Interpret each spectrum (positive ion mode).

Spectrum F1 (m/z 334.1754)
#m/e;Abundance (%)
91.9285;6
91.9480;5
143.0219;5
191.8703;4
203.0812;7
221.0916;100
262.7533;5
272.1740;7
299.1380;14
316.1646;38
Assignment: C17H24N3O4+; most likely C17H23N3O4 as [M+H]+. No structure assigned. Confidence 0.80. RT 4.0 min.
Fragment ions: 203.0812 = C11H11N2O2+ | 221.0916 = C11H13N2O3+ | 299.1380 = C17H19N2O3+ loss of H2O + NH3 | 316.1646 = C17H22N3O3+ loss of H2O

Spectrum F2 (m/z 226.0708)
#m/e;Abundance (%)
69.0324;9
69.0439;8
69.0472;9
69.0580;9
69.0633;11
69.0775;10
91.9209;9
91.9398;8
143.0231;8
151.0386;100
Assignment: Tentative composition C10H12NO5+. Confidence 0.80. RT 4.1 min.
Fragment ions: 69.0324 = C4H5O+ | 151.0386 = C8H7O3+ loss of C2H5NO2

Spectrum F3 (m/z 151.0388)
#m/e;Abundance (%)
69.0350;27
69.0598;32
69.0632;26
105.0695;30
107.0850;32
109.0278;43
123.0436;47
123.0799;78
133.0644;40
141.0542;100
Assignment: Tentative composition C8H7O3+. Some main peaks are unassigned, so the spectrum may be mixed. RT 4.1 min.

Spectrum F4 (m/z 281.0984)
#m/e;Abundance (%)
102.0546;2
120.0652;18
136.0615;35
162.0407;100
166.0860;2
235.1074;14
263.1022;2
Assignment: Tentatively 3-hydroxy-2-(7H-purin-6-ylcarbamoylamino)butanoic acid, CC(O)C(NC(=O)Nc1ncnc2nc[nH]c12)C(=O)O (C10H12N6O4, [M+H]+). Confidence 0.64. RT 4.3 min.
Fragment ions: 120.0652 = C4H10NO3+ | 136.0615 = C5H6N5+ | 162.0407 = C6H4N5O+
Candidates for C10H12N6O4 [M+H]+, with the chance of each: 64% 3-hydroxy-2-(7H-purin-6-ylcarbamoylamino)butanoic acid, CC(O)C(NC(=O)Nc1ncnc2nc[nH]c12)C(=O)O | 36% other

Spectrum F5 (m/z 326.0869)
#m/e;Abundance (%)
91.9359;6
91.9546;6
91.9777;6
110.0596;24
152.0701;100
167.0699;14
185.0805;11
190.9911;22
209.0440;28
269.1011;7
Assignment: Tentative composition C14H16NO8+. Confidence 0.88. RT 4.3 min.
Fragment ions: 110.0596 = C6H8NO+ | 152.0701 = C8H10NO2+ | 167.0699 = C9H11O3+ | 185.0805 = C9H13O4+ | 209.0440 = C10H9O5+

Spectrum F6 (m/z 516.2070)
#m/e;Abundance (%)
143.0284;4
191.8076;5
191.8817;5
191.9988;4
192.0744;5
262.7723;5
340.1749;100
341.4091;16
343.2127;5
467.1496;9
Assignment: Tentative composition C23H34NO12+. Confidence 0.84. RT 4.3 min.
Fragment ions: 191.9988 = CH6NO10+ | 340.1749 = C17H26NO6+

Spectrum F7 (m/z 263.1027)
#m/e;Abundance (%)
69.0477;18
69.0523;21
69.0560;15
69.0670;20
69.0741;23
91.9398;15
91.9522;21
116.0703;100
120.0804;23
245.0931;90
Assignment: Tentative composition C13H15N2O4+. A better scan would help confirm this. Some main peaks are unassigned, so the spectrum may be mixed. RT 4.5 min.

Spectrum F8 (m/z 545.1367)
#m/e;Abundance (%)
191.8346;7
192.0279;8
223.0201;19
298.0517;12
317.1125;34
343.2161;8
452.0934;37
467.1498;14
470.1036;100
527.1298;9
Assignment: C21H29N4O9S2+; most likely C21H28N4O9S2 as [M+H]+. No structure assigned. Likely class: Carboxylic acids and derivatives. Confidence 0.83. RT 4.6 min.
Fragment ions: 192.0279 = C9H6NO4+ | 452.0934 = C19H22N3O6S2+ loss of C2H7NO3 | 470.1036 = C19H24N3O7S2+ loss of C2H5NO2
Candidates for C21H28N4O9S2 [M+H]+, with the chance of each: 17% NC(CSSCC(NC(=O)CCC(NC(=O)Cc1ccccc1)C(=O)O)C(=O)NCC(=O)O)C(=O)O (in silico) | 83% other

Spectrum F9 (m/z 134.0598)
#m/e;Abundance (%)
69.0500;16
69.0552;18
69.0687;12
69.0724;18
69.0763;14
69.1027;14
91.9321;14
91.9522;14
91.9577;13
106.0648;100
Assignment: Ion formula C8H8NO+; adduct and structure open. A better scan would help confirm this. Some main peaks are unassigned, so the spectrum may be mixed. RT 4.6 min.

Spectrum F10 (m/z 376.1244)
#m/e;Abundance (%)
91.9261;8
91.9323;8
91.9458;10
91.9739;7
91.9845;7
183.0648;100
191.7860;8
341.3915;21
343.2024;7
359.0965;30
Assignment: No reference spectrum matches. Ranked ion formulas (unconfirmed): C15H22NO10+ 0.28. Mass differences fit NH3 to 359.0965. RT 4.8 min.

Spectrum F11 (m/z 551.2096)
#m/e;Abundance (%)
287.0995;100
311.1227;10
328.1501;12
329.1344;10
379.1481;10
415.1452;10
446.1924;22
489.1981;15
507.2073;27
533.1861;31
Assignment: Tentatively Phenylacetylglutamine, NC(=O)CCC(NC(=O)Cc1ccccc1)C(=O)O (C13H16N2O4, [2M+Na]+). This ion alone may not settle the call. Confidence 0.54. RT 4.8 min.
Fragment ions: 287.0995 = C13H16N2NaO4+ | 311.1227 = C14H19N2O6+ | 379.1481 = C18H23N2O7+ | 415.1452 = C19H24N2NaO7+

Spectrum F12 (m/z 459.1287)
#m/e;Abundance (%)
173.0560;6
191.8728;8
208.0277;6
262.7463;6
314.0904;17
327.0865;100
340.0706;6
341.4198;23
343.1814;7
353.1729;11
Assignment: C16H23N6O8S+; most likely C16H22N6O8S as [M+H]+. No structure assigned. Confidence 0.77. RT 4.9 min.
Fragment ions: 327.0865 = C11H15N6O4S+ | 340.0706 = C12H14N5O5S+
Candidates for C16H22N6O8S [M+H]+, with the chance of each: 45% CSc1nc(NC(=O)NC(C(=O)O)C(C)O)c2ncn(C3OC(CO)C(O)C3O)c2n1 | 7% CSc1nc(NC(=O)NC(C(=O)O)C(C)O)c2ncn(C3(CO)OCC(O)C3O)c2n1 | 3% CSc1nc(NC(=O)NC(C(=O)O)C(C)O)c2ncn(C3(O)COC(CO)C3O)c2n1 | 3% CSc1ncc2nc(NC(=O)NC(C(=O)O)C(C)O)n(C3OC(CO)C(O)C3O)c2n1 | 42% other

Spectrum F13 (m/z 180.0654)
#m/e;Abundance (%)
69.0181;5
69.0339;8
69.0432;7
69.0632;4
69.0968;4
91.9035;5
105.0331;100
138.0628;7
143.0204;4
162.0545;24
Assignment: Tentatively Hippuric acid, O=C(O)CNC(=O)c1ccccc1 (C9H9NO3, [M+H]+). Confidence 0.57. RT 5.0 min.
Fragment ions: 69.0339 = C4H5O+ | 105.0331 = C7H5O+ loss of C2H5NO2 | 162.0545 = C9H8NO2+ loss of H2O
Candidates for C9H9NO3 [M+H]+, with the chance of each: 57% Hippuric acid, O=C(O)CNC(=O)c1ccccc1 | 4% O=C(O)CNC=C1C=CC=CC1=O | 39% other

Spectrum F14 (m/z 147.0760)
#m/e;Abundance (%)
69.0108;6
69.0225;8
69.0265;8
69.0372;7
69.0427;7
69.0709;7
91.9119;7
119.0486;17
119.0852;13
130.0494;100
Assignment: Tentative composition C5H11N2O3+. Confidence 0.87. RT 5.0 min.
Fragment ions: 130.0494 = C5H8NO3+ loss of NH3

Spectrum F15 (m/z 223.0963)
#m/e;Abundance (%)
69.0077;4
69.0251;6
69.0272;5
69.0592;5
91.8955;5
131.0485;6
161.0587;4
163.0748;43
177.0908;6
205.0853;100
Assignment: C12H15O4+; most likely C12H14O4 as [M+H]+. No structure assigned. Confidence 0.77. RT 5.0 min.
Fragment ions: 131.0485 = C9H7O+ loss of C3H8O3 | 163.0748 = C10H11O2+ loss of C2H4O2 | 177.0908 = C11H13O2+ loss of CH2O2 | 205.0853 = C12H13O3+ loss of H2O

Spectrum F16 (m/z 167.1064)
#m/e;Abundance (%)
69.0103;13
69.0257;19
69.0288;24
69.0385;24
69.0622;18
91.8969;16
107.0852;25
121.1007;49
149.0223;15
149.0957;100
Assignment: C10H15O2+; most likely C10H14O2 as [M+H]+. No structure assigned. Some main peaks are unassigned, so the spectrum may be mixed. RT 5.1 min.

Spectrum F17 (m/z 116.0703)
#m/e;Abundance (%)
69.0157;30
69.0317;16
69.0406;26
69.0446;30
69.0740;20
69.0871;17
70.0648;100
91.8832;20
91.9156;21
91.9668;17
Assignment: Ion formula C5H10NO2+; adduct and structure open. Some main peaks are unassigned, so the spectrum may be mixed. RT 5.1 min.

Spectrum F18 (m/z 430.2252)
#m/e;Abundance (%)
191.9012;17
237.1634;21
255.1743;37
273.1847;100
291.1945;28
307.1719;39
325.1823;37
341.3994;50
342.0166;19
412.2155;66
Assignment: Tentative composition C21H36NO6S+. Confidence 0.81. RT 5.2 min.
Fragment ions: 237.1634 = C18H21+ | 255.1743 = C18H23O+ | 273.1847 = C18H25O2+ | 291.1945 = C18H27O3+ | 307.1719 = C18H27O2S+ | 325.1823 = C18H29O3S+ | 412.2155 = C21H34NO5S+ loss of H2O

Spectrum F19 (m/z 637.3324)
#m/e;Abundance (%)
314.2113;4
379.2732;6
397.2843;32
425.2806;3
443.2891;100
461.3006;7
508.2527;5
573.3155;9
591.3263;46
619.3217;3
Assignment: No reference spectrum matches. Ranked ion formulas (unconfirmed): C32H49N2O11+ 0.89. Top candidate: [M+H]+ of C32H48N2O11. Assuming C32H49N2O11+: peaks explained: 591.3263 C31H47N2O9+, 573.3155 C31H45N2O8+, 508.2527 C26H38NO9+, 461.3006 C26H41N2O5+, 443.2891 C26H39N2O4+, 397.2843 C25H37N2O2+, 379.2732 C25H35N2O+, 314.2113 C20H28NO2+. Mass differences fit CH2O2 to 591.3263. RT 5.2 min.

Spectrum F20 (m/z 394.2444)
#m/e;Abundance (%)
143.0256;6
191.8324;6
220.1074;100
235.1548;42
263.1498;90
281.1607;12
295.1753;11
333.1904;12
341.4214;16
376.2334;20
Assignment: C19H32N5O4+; most likely C19H31N5O4 as [M+H]+. No structure assigned. Likely class: Carboxylic acids and derivatives. Confidence 0.84. RT 5.2 min.
Fragment ions: 220.1074 = C11H14N3O2+ | 235.1548 = C12H19N4O+ | 263.1498 = C13H19N4O2+ | 281.1607 = C13H21N4O3+ | 295.1753 = C14H23N4O3+ loss of C5H9NO | 333.1904 = C17H25N4O3+ loss of C2H7NO | 376.2334 = C19H30N5O3+ loss of H2O

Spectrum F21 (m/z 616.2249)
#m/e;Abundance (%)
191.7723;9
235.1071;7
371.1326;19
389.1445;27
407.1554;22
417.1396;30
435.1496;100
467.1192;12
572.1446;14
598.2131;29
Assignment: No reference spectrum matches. Ranked ion formulas (unconfirmed): C26H39N3O12P+ 0.21; C31H35N3NaO9+ 0.14. Mass differences fit H2O to 598.2131. RT 5.3 min.

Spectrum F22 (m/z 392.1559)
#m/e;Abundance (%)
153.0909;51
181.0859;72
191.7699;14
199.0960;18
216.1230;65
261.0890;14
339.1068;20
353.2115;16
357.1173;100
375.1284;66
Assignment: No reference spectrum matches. Ranked ion formulas (unconfirmed): C16H26NO10+ 0.22. Mass differences fit NH3 to 375.1284, H2O + NH3 to 357.1173, C6H8O6 to 216.1230. RT 5.3 min.

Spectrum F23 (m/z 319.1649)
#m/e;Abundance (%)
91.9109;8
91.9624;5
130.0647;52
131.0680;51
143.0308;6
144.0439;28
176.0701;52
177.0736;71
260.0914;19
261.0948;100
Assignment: Tentative composition C17H23N2O4+. A better scan would help confirm this. Some main peaks are unassigned, so the spectrum may be mixed. RT 5.3 min.

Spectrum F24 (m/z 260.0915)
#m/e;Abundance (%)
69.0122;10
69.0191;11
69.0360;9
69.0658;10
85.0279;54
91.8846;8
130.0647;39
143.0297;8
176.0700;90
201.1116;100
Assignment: C14H14NO4+; most likely C14H13NO4 as [M+H]+. No structure assigned. Confidence 0.76. RT 5.3 min.
Fragment ions: 85.0279 = C4H5O2+ | 130.0647 = C9H8N+ | 176.0700 = C10H10NO2+ loss of C4H4O2

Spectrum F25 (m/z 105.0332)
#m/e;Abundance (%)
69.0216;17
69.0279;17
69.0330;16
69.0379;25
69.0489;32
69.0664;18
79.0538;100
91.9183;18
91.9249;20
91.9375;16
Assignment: Ion formula C7H5O+; adduct and structure open. Possibly formed in the source. Some main peaks are unassigned, so the spectrum may be mixed. RT 5.4 min.

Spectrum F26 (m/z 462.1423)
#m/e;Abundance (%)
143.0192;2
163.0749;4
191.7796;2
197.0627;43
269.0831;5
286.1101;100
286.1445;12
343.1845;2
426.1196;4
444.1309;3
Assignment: Tentative composition C19H28NO10S+. Confidence 0.80. RT 5.4 min.
Fragment ions: 163.0749 = C10H11O2+ | 197.0627 = C10H13O2S+ | 269.0831 = C13H17O4S+ | 286.1101 = C13H20NO4S+

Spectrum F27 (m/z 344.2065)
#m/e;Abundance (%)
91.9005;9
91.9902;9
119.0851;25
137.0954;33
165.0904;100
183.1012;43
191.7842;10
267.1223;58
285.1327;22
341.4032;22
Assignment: C17H30NO6+; most likely C17H26O6 as [M+NH4]+. No structure assigned. Confidence 0.79. RT 5.5 min.
Fragment ions: 119.0851 = C9H11+ | 137.0954 = C9H13O+ | 165.0904 = C10H13O2+ | 183.1012 = C10H15O3+ | 267.1223 = C14H19O5+ loss of C3H11NO | 285.1327 = C14H21O6+ loss of C3H9N

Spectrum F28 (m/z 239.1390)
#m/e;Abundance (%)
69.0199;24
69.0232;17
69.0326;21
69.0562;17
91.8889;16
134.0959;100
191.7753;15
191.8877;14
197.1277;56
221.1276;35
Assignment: Ion formula C12H19N2O3+; adduct and structure open. A better scan would help confirm this. Confidence 0.93. RT 5.6 min.
Fragment ions: 69.0326 = C4H5O+ | 134.0959 = C9H12N+ | 197.1277 = C10H17N2O2+ loss of C2H2O | 221.1276 = C12H17N2O2+ loss of H2O

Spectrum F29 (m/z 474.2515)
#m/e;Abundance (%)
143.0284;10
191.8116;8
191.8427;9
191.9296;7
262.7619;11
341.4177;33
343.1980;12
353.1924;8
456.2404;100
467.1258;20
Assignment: Tentative composition C23H40NO7S+. This ion alone may not settle the call. Confidence 0.64. RT 5.9 min.
Fragment ions: 343.1980 = C17H29NO6+• | 456.2404 = C23H38NO6S+ loss of H2O

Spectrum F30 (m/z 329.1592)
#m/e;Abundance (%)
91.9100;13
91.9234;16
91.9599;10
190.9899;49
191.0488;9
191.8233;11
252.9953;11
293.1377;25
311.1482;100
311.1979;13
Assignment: C16H25O7+; most likely C16H24O7 as [M+H]+. No structure assigned. Confidence 0.82. RT 6.0 min.
Fragment ions: 293.1377 = C16H21O5+ loss of 2 H2O | 311.1482 = C16H23O6+ loss of H2O
Candidates for C16H24O7 [M+H]+, with the chance of each: 20% Pestalotheol P, CC(C)(O)C1CC2(O)C(CC3=C(OC(C)(C)C(O)C3=O)C2O)O1 | 80% other

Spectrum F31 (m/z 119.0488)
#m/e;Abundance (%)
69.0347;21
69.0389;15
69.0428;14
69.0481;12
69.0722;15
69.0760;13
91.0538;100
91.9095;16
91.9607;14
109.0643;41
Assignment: Tentative composition C8H7O+. Some main peaks are unassigned, so the spectrum may be mixed. RT 6.0 min.

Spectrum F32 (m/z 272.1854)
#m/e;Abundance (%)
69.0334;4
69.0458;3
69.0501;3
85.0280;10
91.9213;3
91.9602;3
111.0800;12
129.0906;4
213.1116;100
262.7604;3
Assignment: Ion formula C14H26NO4+; adduct and structure open. A better scan would help confirm this. Confidence 0.92. RT 6.0 min.
Fragment ions: 69.0334 = C4H5O+ | 85.0280 = C4H5O2+ | 111.0800 = C7H11O+ | 213.1116 = C11H17O4+ loss of C3H9N

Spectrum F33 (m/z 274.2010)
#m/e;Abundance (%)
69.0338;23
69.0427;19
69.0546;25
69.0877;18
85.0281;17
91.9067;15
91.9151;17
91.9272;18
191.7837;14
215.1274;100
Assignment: Ion formula C14H28NO4+; adduct and structure open. Some main peaks are unassigned, so the spectrum may be mixed. RT 6.1 min.

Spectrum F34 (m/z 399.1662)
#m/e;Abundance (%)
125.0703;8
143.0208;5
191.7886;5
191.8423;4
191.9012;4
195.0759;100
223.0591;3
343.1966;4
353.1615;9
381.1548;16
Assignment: C20H23N4O5+; most likely C20H22N4O5 as [M+H]+. No structure assigned. Confidence 0.71. RT 6.1 min.
Fragment ions: 125.0703 = C6H9N2O+ | 195.0759 = C9H11N2O3+ | 381.1548 = C20H21N4O4+ loss of H2O

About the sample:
Species: Homo sapiens
Instrument: LTQ Orbitrap
Treatment: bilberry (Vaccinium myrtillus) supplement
Method: positive ionization, DDA, LTQ Orbitrap
Time: 0 min
Material: urine
Data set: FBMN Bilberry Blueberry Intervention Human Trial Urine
